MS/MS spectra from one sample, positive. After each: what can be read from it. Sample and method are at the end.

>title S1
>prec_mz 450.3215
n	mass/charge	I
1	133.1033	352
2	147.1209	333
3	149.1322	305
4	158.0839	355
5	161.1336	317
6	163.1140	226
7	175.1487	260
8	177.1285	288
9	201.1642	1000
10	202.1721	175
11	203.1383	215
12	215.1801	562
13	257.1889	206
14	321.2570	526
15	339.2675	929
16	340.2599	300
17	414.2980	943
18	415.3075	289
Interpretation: [M+H]+ of C26H43NO5, probably Glycoursodeoxycholic acid, CC(CCC(=O)NCC(=O)O)C1CCC2C3C(O)CC4CC(O)CCC4(C)C3CCC12C. Class: Steroids and steroid derivatives. Confidence 0.81. Observed at 367 s.
Peak assignments: 339.2675 = C24H35O+ (C2H9NO4 lost) | 321.2570 = C24H33+ (C2H11NO5 lost) | 215.1801 = C16H23+ | 201.1642 = C15H21+ | 177.1285 = C12H17O+ | 175.1487 = C13H19+ | 163.1140 = C11H15O+ | 161.1336 = C12H17+ | 149.1322 = C11H17+ | 133.1033 = C10H13+
Chance of each structure for C26H43NO5 [M+H]+: Glycoursodeoxycholic acid, CC(CCC(=O)NCC(=O)O)C1CCC2C3C(O)CC4CC(O)CCC4(C)C3CCC12C (0.81) | glycodeoxycholic acid, CC(CCC(=O)NCC(=O)O)C1CCC2C3CCC4CC(O)CCC4(C)C3CC(O)C12C (0.03) | not listed (0.16)

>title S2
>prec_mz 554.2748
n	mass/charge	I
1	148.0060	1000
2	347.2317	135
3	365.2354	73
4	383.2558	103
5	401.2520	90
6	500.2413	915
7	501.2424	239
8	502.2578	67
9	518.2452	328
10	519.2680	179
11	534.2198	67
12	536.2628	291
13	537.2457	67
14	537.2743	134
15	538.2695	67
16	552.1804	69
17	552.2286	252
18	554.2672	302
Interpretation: Likely formula C26H45NO8S ([M+Na]+, ion C26H45NNaO8S+). Class: Steroids and steroid derivatives. This scan alone may not settle the call. Confidence 0.91. Observed at 240 s.
Peak assignments: 383.2558 = C23H36NaO3+ (C3H9NO5S lost)

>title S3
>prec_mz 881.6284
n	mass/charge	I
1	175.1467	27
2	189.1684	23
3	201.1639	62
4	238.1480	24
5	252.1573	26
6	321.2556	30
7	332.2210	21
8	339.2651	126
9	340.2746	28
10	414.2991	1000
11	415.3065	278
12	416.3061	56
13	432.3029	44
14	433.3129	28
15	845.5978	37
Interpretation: Likely formula C52H84N2O9 ([M+H]+, ion C52H85N2O9+). Class: Steroids and steroid derivatives. Confidence 0.84. Observed at 402 s.
Peak assignments: 415.3065 = C23H43O6+ | 339.2651 = C19H35N2O3+ | 201.1639 = C15H21+
Chance of each structure for C52H84N2O9 [M+H]+: CC(CCC(=O)NCC(=O)OC1CCC2(C)C(C1)CC(O)C1C2CCC2(C)C(C(C)CCC(=O)NCC(=O)O)CCC12)C1CCC2C3C(O)CC4CC(O)CCC4(C)C3CCC12C (0.59) | CC(CCC(=O)NCC(=O)O)C1CCC2C3C(O)CC4CC(OC(=O)CNC(=O)CCC(C)C5CCC6C7CCC8CC(O)CCC8(C)C7CC(O)C56C)CCC4(C)C3CCC12C (0.10) | CC(CCC(=O)NCC(=O)OC1CCC2(C)C(CCC3C2CC(O)C2(C)C(C(C)CCC(=O)NCC(=O)O)CCC32)C1)C1CCC2C3CCC4CC(O)CCC4(C)C3CC(O)C12C (0.03) | not listed (0.28)

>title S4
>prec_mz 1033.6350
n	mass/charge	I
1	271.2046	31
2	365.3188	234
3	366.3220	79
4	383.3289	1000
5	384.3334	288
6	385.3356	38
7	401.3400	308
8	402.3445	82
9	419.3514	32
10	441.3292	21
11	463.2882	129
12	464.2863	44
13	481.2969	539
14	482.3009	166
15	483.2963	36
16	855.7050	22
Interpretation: Ion formula probably C54H97O14S2+. Observed at 325 s.

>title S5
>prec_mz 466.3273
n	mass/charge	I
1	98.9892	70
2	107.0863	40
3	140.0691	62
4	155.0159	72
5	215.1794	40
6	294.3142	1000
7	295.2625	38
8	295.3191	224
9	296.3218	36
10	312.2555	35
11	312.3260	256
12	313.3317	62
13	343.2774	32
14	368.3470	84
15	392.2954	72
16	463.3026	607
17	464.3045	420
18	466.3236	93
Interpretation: The ion is C23H49NO6P+. This scan alone may not settle the call. Observed at 396 s.

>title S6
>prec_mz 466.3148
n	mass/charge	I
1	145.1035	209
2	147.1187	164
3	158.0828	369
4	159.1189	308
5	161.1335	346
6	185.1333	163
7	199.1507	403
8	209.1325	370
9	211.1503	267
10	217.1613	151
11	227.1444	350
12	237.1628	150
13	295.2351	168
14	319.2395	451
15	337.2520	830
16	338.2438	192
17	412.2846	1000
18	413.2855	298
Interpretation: Likely glycocholic acid, CC(CCC(=O)NCC(=O)O)C1CCC2C3C(O)CC4CC(O)CCC4(C)C3CC(O)C12C or a close isomer (C26H43NO6, [M+H]+). Class: Steroids and steroid derivatives. Confidence 0.72. Observed at 243 s.
Peak assignments: 412.2846 = C26H38NO3+ (3 H2O lost) | 337.2520 = C24H33O+ (C2H11NO5 lost) | 237.1628 = C18H21+ | 227.1444 = C16H19O+ | 217.1613 = C15H21O+ | 211.1503 = C16H19+ | 209.1325 = C16H17+ | 199.1507 = C15H19+ | 185.1333 = C14H17+ | 161.1335 = C12H17+ | 159.1189 = C12H15+ | 158.0828 = C7H12NO3+ | 147.1187 = C11H15+

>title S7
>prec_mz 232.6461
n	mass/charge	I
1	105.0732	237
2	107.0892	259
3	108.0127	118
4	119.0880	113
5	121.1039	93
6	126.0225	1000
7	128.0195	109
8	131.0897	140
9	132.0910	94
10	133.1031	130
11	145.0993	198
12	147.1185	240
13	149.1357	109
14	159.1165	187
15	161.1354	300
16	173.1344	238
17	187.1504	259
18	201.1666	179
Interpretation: Unassigned. Observed at 278 s.

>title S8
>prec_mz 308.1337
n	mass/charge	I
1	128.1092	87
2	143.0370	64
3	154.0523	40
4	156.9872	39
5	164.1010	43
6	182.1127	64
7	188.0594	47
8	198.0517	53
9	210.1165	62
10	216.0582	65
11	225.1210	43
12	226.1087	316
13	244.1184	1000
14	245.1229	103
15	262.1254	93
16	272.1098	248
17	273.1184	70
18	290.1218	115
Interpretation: The ion is C12H22NO8+. This scan alone may not settle the call. Confidence 0.96. Observed at 26 s.
Peak assignments: 244.1184 = C11H18NO5+ (CH2O2 + H2O lost) | 226.1087 = C11H16NO4+ (CH6O4 lost)

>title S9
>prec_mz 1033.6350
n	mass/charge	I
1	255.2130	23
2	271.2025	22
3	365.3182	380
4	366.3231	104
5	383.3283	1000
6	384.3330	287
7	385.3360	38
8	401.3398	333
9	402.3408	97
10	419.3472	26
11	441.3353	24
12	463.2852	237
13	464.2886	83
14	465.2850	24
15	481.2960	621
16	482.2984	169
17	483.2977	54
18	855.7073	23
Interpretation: Ion formula probably C54H97O14S2+. Observed at 323 s.

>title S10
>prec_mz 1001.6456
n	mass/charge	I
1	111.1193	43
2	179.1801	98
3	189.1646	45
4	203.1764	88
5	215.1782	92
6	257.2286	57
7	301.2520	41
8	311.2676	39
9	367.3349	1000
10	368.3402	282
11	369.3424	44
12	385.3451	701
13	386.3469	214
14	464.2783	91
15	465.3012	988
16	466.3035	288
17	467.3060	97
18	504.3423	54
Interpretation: Ion formula probably C54H97O12S2+. Confidence 0.69. Observed at 364 s.
Peak assignments: 465.3012 = C30H41O4+ | 385.3451 = C27H45O+ | 367.3349 = C27H43+ | 301.2520 = C21H33O+ | 257.2286 = C19H29+ | 189.1646 = C14H21+ | 179.1801 = C13H23+

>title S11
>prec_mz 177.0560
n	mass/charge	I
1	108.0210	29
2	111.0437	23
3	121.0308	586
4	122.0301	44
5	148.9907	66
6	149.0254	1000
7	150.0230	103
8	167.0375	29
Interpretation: Ion formula probably C7H13O3S+. May be an in-source fragment. Observed at 294 s.

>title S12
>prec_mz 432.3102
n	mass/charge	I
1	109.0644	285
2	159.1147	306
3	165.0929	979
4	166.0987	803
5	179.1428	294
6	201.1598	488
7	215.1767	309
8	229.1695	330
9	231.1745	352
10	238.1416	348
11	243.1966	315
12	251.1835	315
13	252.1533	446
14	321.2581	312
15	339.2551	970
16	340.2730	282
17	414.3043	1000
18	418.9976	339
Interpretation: Ion formula probably C26H42NO4+. Confidence 0.84. Observed at 403 s.
Peak assignments: 414.3043 = C26H40NO3+ (H2O lost) | 339.2551 = C20H35O4+ (C6H7N lost) | 321.2581 = C24H33+ (C2H9NO4 lost) | 243.1966 = C14H27O3+ (C12H15NO lost) | 231.1745 = C16H23O+ | 179.1428 = C12H19O+ | 165.0929 = C10H13O2+ | 109.0644 = C7H9O+

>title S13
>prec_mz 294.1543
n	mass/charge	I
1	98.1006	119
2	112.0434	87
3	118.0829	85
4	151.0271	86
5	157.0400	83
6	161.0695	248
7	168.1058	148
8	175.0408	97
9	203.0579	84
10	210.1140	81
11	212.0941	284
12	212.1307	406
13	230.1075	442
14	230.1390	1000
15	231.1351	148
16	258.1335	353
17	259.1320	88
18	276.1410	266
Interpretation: Ion formula probably C12H24NO7+. Confidence 0.87. Observed at 21 s.
Peak assignments: 258.1335 = C12H20NO5+ (2 H2O lost) | 230.1390 = C11H20NO4+ (CH2O2 + H2O lost) | 212.1307 = C11H18NO3+ (CH6O4 lost) | 212.0941 = C10H14NO4+ (C2H10O3 lost) | 210.1140 = C11H16NO3+ (CH8O4 lost)

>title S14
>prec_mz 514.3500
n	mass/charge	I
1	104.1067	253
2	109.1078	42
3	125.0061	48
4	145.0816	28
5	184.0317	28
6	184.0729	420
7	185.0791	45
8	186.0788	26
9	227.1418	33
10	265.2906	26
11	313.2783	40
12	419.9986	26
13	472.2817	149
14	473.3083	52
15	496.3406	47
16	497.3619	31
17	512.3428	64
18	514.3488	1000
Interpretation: Ion formula probably C24H53NO8P+. This ion alone may not settle the call. Confidence 0.66. Observed at 350 s.
Peak assignments: 514.3488 = C24H53NO8P+ (precursor) | 496.3406 = C24H51NO7P+ (H2O lost) | 265.2906 = C19H37+ | 227.1418 = C9H24O4P+ | 184.0729 = C5H15NO4P+ | 104.1067 = C5H14NO+

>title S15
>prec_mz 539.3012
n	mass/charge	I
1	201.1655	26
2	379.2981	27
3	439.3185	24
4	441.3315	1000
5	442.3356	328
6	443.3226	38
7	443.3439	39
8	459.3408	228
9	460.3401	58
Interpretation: Ion formula probably C27H48NaO7S+. This scan alone may not settle the call. Observed at 320 s.

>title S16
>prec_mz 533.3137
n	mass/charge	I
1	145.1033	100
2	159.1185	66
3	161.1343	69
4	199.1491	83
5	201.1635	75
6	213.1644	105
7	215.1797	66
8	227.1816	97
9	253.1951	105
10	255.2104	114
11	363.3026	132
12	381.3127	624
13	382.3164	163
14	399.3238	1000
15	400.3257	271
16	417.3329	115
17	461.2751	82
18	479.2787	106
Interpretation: The ion is C27H49O8S+. Some main peaks are unassigned, so the spectrum may be mixed. Observed at 292 s.

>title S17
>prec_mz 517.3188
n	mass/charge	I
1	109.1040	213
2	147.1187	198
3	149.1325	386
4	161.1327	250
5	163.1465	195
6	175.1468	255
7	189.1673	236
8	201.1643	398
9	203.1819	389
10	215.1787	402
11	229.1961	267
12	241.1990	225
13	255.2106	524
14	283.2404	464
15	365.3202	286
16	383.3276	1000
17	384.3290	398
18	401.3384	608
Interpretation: The ion is C27H49O7S+. This scan alone may not settle the call. Confidence 0.93. Observed at 314 s.
Peak assignments: 255.2106 = C19H27+ | 241.1990 = C15H29S+ | 229.1961 = C17H25+ | 215.1787 = C16H23+ | 203.1819 = C15H23+ | 201.1643 = C15H21+ | 189.1673 = C11H25S+ | 161.1327 = C12H17+ | 149.1325 = C11H17+ | 147.1187 = C11H15+

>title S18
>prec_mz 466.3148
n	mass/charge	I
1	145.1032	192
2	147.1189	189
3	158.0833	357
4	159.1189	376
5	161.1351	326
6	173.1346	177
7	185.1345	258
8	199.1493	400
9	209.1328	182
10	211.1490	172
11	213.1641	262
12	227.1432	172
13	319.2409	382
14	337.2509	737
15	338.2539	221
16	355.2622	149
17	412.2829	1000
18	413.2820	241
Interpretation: [M+H]+ of C26H43NO6, probably glycocholic acid, CC(CCC(=O)NCC(=O)O)C1CCC2C3C(O)CC4CC(O)CCC4(C)C3CC(O)C12C. Class: Steroids and steroid derivatives. Confidence 0.83. Observed at 242 s.
Peak assignments: 355.2622 = C24H35O2+ (C2H9NO4 lost) | 319.2409 = C24H31+ (C2H13NO6 lost) | 227.1432 = C16H19O+ | 213.1641 = C16H21+ | 211.1490 = C16H19+ | 209.1328 = C16H17+ | 199.1493 = C15H19+ | 185.1345 = C14H17+ | 173.1346 = C13H17+ | 159.1189 = C12H15+ | 158.0833 = C7H12NO3+ | 147.1189 = C11H15+ | 145.1032 = C11H13+
Chance of each structure for C26H43NO6 [M+H]+: glycocholic acid, CC(CCC(=O)NCC(=O)O)C1CCC2C3C(O)CC4CC(O)CCC4(C)C3CC(O)C12C (0.83) | not listed (0.17)

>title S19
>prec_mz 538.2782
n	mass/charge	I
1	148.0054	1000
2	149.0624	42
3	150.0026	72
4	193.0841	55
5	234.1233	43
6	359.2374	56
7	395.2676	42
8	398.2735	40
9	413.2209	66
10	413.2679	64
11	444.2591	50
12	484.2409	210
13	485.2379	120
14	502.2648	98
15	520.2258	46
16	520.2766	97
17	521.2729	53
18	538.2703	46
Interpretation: Tentatively Taurocholic acid, CC(CCC(=O)NCCS(=O)(=O)O)C1CCC2C3C(O)CC4CC(O)CCC4(C)C3CC(O)C12C or a related isomer (C26H45NO7S, [M+Na]+). Class: Steroids and steroid derivatives. Confidence 0.60. Observed at 228 s.
Peak assignments: 520.2766 = C26H43NNaO6S+ (H2O lost) | 413.2679 = C24H38NaO4+ (C2H7NO3S lost) | 193.0841 = C9H14NaO3+ | 149.0624 = C6H13O2S+ | 148.0054 = C2H7NNaO3S+
Chance of each structure for C26H45NO7S [M+Na]+: taurohyocholic acid, CC(CCC(=O)NCCS(=O)(=O)O)C1CCC2C3C(O)C(O)C4CC(O)CCC4(C)C3CCC12C (0.10) | Taurocholic acid, CC(CCC(=O)NCCS(=O)(=O)O)C1CCC2C3C(O)CC4CC(O)CCC4(C)C3CC(O)C12C (0.05) | CC(CCC(=O)NCCS(=O)(=O)O)C1CCC2C3(O)CCC4CC(O)CCC4(C)C3CC(O)C12C (0.04) | CC(CCC(=O)NCCS(=O)(=O)O)C1CCC2C3CC(O)C4CC(O)CCC4(C)C3CC(O)C12C (0.04) | not listed (0.77)

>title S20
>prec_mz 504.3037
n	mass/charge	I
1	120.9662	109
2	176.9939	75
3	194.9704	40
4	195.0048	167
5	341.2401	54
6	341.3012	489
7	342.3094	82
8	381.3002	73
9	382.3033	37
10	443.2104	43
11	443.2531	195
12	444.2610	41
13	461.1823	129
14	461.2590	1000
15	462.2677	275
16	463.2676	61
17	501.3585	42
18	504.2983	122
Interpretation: Tentatively the lipid LPE 18:0 (C23H48NO7P, [M+Na]+). Observed at 384 s.

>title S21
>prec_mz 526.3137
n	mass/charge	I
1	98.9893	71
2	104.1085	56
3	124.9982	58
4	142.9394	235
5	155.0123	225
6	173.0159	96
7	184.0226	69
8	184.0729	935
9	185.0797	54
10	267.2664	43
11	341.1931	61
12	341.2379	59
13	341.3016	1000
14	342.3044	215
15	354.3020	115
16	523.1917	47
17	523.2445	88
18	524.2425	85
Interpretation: Tentatively the lipid LPS 18:0 (C24H48NO9P, [M+H]+). Confidence 0.55. Observed at 398 s.
Peak assignments: 354.3020 = C21H40NO3+ (C3H9O6P lost) | 184.0729 = C5H15NO4P+ | 104.1085 = C5H14NO+

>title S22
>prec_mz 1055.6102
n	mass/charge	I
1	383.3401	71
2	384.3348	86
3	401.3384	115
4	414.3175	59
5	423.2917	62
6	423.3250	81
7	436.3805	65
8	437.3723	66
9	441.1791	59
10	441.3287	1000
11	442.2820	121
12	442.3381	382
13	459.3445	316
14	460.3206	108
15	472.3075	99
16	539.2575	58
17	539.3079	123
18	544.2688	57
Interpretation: Ion formula probably C54H96NaO14S2+. This ion alone may not settle the call. Some main peaks are unassigned, so the spectrum may be mixed. Observed at 332 s.

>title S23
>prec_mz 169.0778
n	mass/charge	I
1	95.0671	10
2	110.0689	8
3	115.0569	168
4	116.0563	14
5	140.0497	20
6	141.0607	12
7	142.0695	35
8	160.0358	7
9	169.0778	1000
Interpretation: Candidate ion formulas, none certain: C8H13N2S+ (score 0.30, explains 57%). Observed at 152 s.

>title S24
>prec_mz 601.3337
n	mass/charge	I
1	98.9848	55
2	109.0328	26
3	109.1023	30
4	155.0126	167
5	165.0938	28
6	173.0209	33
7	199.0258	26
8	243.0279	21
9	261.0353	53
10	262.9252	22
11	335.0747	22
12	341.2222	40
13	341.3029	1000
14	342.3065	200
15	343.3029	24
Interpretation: The ion is C27H54O12P+. Observed at 405 s.

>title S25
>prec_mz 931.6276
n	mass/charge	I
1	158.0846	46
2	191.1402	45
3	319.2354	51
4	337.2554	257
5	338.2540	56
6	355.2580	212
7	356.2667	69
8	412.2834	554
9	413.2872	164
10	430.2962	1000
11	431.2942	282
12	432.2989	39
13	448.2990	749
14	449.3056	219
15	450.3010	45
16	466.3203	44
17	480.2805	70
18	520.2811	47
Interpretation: Tentatively glycocholic acid, CC(CCC(=O)NCC(=O)O)C1CCC2C3C(O)CC4CC(O)CCC4(C)C3CC(O)C12C or a related isomer (C26H43NO6, [2M+H]+). Class: Steroids and steroid derivatives. This ion alone may not settle the call. Confidence 0.62. Observed at 261 s.
Peak assignments: 466.3203 = C26H44NO6+ | 430.2962 = C26H40NO4+ | 355.2580 = C19H35N2O4+ | 338.2540 = C16H36NO6+ | 337.2554 = C24H33O+ | 191.1402 = C8H19N2O3+

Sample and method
Source given for the study: animalia
Acquired on: maXis
Preparation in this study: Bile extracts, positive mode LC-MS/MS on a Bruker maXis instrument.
Material: bile
Method: positive mode LC-MS/MS, maXis
Dataset: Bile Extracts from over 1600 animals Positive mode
